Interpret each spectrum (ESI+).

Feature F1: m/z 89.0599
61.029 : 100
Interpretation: Tentatively Ethyl acetate, CCOC(C)=O or a related isomer (C4H8O2, [M+H]+). Retention time: 1.5 min. Energy setting: 35.
Ranked candidates for C4H8O2 [M+H]+: Ethyl acetate, CCOC(C)=O, p=0.48 | something else, p=0.52

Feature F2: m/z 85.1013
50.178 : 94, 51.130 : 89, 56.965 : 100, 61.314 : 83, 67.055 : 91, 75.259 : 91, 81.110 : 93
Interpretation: Best ion formula, uncertain: C6H13+. Some main peaks are unassigned, so the spectrum may be mixed. The spectrum may be mixed. Retention time: 1.5 min. Energy setting: 35.

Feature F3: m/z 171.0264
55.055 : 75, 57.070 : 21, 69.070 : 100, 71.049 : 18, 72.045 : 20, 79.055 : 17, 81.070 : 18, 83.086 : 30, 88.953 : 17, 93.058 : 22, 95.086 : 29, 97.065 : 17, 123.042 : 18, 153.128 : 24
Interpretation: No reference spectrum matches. Formula: undetermined. Low-mass fragments fit 71.049 C4H7O+. The spectrum may be mixed. Retention time: 1.5 min. Energy setting: 35.

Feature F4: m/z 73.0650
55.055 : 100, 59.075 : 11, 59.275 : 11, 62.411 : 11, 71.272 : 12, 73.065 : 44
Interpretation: C4H9O+; most likely C4H8O as [M+H]+. No structure assigned. This scan alone may not settle the call. Retention time: 1.5 min. Energy setting: 35.
Ranked candidates for C4H8O [M+H]+: 2-methylpropanal, CC(C)C=O, p=0.19 | Butanone, CCC(C)=O, p=0.10 | Butanal, CCCC=O, p=0.07 | Cyclobutanol, OC1CCC1, p=0.04 | Tetrahydrofuran, C1CCOC1, p=0.03 | something else, p=0.57

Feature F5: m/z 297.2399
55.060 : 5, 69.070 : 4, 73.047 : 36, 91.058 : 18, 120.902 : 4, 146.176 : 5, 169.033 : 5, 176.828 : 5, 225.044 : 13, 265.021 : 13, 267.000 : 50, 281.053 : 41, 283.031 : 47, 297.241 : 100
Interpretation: The ion is C16H34NaO3+. Another ion of the same compound would help confirm this. Some main peaks are unassigned, so the spectrum may be mixed. The spectrum may be mixed. Retention time: 1.5 min. Energy setting: 35.

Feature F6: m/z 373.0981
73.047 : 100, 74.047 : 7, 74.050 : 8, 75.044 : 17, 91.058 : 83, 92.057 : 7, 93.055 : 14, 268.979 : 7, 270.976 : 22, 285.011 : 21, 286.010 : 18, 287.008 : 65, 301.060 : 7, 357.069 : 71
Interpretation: Likely siloxane background ion. Retention time: 1.6 min. Energy setting: 35.

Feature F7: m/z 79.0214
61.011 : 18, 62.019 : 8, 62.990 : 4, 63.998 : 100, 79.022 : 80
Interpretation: Likely Dimethyl sulfoxide, C[S+](C)[O-] (C2H6OS, [M+H]+). This scan alone may not settle the call. Retention time: 1.6 min. Energy setting: 35.
Ranked candidates for C2H6OS [M+H]+: Dimethyl sulfoxide, C[S+](C)[O-], p=0.84 | something else, p=0.16

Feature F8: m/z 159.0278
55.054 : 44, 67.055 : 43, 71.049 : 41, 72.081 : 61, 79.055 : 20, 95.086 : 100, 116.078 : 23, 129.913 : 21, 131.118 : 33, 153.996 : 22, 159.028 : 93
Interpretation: The ion is C5H4N4NaO+. Another ion of the same compound would help confirm this. Some main peaks are unassigned, so the spectrum may be mixed. Retention time: 1.6 min. Energy setting: 35.

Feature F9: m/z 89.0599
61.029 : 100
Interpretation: C4H9O2+; most likely C4H8O2 as [M+H]+. No structure assigned. This scan alone may not settle the call. Retention time: 1.6 min. Energy setting: 35.
Ranked candidates for C4H8O2 [M+H]+: Ethyl acetate, CCOC(C)=O, p=0.49 | Isopropyl formate, CC(C)OC=O, p=0.10 | 1,3-Dioxane, C1COCOC1, p=0.03 | something else, p=0.38

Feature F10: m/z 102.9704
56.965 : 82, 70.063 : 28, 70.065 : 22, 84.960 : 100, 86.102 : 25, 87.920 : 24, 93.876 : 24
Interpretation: Likely inorganic or metal-containing ion. Retention time: 1.6 min. Energy setting: 35.

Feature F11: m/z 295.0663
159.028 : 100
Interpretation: The ion is C10H8N8NaO2+. Another ion of the same compound would help confirm this. Retention time: 1.6 min. Energy setting: 35.

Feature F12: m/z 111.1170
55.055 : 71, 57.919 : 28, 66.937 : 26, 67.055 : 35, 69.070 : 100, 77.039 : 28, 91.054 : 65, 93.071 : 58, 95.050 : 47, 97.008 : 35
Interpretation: Peaks explained: 69.070 C5H9+, 67.055 C5H7+, 55.055 C4H7+. The ion is C8H15+. Retention time: 1.6 min. Energy setting: 35.

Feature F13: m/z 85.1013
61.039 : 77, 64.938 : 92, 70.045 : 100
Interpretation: Best ion formula, uncertain: C6H13+. Some main peaks are unassigned, so the spectrum may be mixed. The spectrum may be mixed. Retention time: 1.6 min. Energy setting: 35.

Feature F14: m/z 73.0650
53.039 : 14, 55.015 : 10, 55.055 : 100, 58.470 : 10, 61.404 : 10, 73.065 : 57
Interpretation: C4H9O+; most likely C4H8O as [M+H]+. No structure assigned. Retention time: 1.6 min. Energy setting: 35.
Ranked candidates for C4H8O [M+H]+: Butanone, CCC(C)=O, p=0.47 | 2-methylpropanal, CC(C)C=O, p=0.11 | something else, p=0.42

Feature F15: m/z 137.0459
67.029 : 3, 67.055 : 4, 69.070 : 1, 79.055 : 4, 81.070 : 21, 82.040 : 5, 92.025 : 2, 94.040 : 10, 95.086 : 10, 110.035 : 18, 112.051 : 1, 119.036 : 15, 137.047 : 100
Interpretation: Fragment formulas: 119.036 C5H3N4+, 110.035 C4H4N3O+, 94.040 C4H4N3+, 92.025 C4H2N3+, 82.040 C3H4N3+, 67.029 C3H3N2+. [M+H]+ of C5H4N4O; best candidate, uncertain: Hypoxanthine, Oc1ncnc2nc[nH]c12. Retention time: 1.6 min. Energy setting: 35.
Ranked candidates for C5H4N4O [M+H]+: Hypoxanthine, Oc1ncnc2nc[nH]c12, p=0.62 | Allopurinol, Oc1ncnc2n[nH]cc12, p=0.04 | something else, p=0.34

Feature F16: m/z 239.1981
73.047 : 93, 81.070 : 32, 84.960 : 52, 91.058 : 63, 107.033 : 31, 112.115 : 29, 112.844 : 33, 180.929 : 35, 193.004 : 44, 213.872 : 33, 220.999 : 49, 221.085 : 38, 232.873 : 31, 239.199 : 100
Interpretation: Likely siloxane background ion. This scan alone may not settle the call. Retention time: 1.7 min. Energy setting: 35.

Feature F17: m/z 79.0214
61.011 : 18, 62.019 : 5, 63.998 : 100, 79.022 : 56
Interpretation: [M+H]+ of C2H6OS: Dimethyl sulfoxide, C[S+](C)[O-]. Retention time: 1.7 min. Energy setting: 35.
Ranked candidates for C2H6OS [M+H]+: Dimethyl sulfoxide, C[S+](C)[O-], p=0.90 | something else, p=0.10

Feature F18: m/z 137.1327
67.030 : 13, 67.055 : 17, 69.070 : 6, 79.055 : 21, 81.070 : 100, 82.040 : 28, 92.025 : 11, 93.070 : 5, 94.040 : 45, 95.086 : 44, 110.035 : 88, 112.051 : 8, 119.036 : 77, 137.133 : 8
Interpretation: Fragments: 95.086 C7H11+, 93.070 C7H9+, 81.070 C6H9+, 79.055 C6H7+, 69.070 C5H9+, 67.055 C5H7+. The ion is C10H17+. The spectrum may be mixed. Retention time: 1.7 min. Energy setting: 35.

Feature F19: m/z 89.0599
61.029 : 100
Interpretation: C4H9O2+; most likely C4H8O2 as [M+H]+. No structure assigned. This scan alone may not settle the call. Retention time: 1.7 min. Energy setting: 35.
Ranked candidates for C4H8O2 [M+H]+: Ethyl acetate, CCOC(C)=O, p=0.45 | Isopropyl formate, CC(C)OC=O, p=0.09 | 1,3-Dioxane, C1COCOC1, p=0.03 | something else, p=0.43

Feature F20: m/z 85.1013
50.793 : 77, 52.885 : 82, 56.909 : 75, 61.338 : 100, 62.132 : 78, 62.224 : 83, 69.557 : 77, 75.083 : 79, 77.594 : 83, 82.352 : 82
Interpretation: Best ion formula, uncertain: C6H13+. This scan alone may not settle the call. Some main peaks are unassigned, so the spectrum may be mixed. The spectrum may be mixed. Retention time: 1.7 min. Energy setting: 35.

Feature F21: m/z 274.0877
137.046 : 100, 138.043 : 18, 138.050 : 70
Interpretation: Best ion formula, uncertain: C10H9N8O2+. The selected precursor is its M+1 isotope peak. Retention time: 1.7 min. Energy setting: 35.

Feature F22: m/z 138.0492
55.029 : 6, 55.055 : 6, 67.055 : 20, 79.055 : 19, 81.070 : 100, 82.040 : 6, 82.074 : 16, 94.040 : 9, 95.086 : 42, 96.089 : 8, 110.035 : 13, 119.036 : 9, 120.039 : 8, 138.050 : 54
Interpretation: The ion is C5H5N4O+. The selected precursor is its M+1 isotope peak. Retention time: 1.7 min. Energy setting: 35.

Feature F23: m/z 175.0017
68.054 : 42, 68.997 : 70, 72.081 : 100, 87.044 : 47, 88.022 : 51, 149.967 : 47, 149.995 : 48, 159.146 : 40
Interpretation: The ion is C5H4KN4O+. Another ion of the same compound would help confirm this. Some main peaks are unassigned, so the spectrum may be mixed. Retention time: 1.7 min. Energy setting: 35.

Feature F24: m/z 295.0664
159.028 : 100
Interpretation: Likely Hypoxanthine, Oc1ncnc2nc[nH]c12 (C5H4N4O, [2M+Na]+). Another ion of the same compound would help confirm this. Retention time: 1.7 min. Energy setting: 35.

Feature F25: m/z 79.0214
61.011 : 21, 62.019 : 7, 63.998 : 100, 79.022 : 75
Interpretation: [M+H]+ of C2H6OS: Dimethyl sulfoxide, C[S+](C)[O-]. Retention time: 1.7 min. Energy setting: 35.
Ranked candidates for C2H6OS [M+H]+: Dimethyl sulfoxide, C[S+](C)[O-], p=0.90 | something else, p=0.10

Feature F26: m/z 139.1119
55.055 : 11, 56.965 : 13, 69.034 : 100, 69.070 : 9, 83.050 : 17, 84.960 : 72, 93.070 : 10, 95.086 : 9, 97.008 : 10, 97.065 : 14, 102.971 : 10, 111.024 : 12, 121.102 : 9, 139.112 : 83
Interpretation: Fragment formulas: 97.065 C6H9O+, 93.070 C7H9+, 83.050 C5H7O+, 69.070 C5H9+, 69.034 C4H5O+, 55.055 C4H7+. C9H15O+; most likely C9H14O as [M+H]+. No structure assigned. Retention time: 1.8 min. Energy setting: 35.
Ranked candidates for C9H14O [M+H]+: Isophorone, CC1=CC(=O)CC(C)(C)C1, p=0.49 | 3,4,5-trimethylcyclohex-2-en-1-one, CC1=CC(=O)CC(C)C1C, p=0.09 | 3,5-dimethylcyclohept-2-en-1-one, CC1=CC(=O)CCC(C)C1, p=0.05 | 5-ethyl-3-methylcyclohex-2-en-1-one, CCC1CC(=O)C=C(C)C1, p=0.05 | something else, p=0.32

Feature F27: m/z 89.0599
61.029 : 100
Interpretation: The ion is C4H9O2+. Retention time: 1.8 min. Energy setting: 35.
Ranked candidates for C4H8O2 [M+H]+: Ethyl acetate, CCOC(C)=O, p=0.16 | something else, p=0.84

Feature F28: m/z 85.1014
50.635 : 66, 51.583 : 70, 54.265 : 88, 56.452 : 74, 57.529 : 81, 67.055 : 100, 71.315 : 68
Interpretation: Best ion formula, uncertain: C6H13+. This scan alone may not settle the call. Some main peaks are unassigned, so the spectrum may be mixed. The spectrum may be mixed. Retention time: 1.8 min. Energy setting: 35.

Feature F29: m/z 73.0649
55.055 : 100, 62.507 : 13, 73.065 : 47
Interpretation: The ion is C4H9O+. This scan alone may not settle the call. Retention time: 1.8 min. Energy setting: 35.
Ranked candidates for C4H8O [M+H]+: 2-methylpropanal, CC(C)C=O, p=0.10 | Butanone, CCC(C)=O, p=0.05 | something else, p=0.85

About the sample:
Organism or sample type: Vibrio cholerae
Mass spectrometer: Thermo Fusion Orbitrap
This injection: material: bacterial cells; method: rp pos; strain: N16961 background
Title: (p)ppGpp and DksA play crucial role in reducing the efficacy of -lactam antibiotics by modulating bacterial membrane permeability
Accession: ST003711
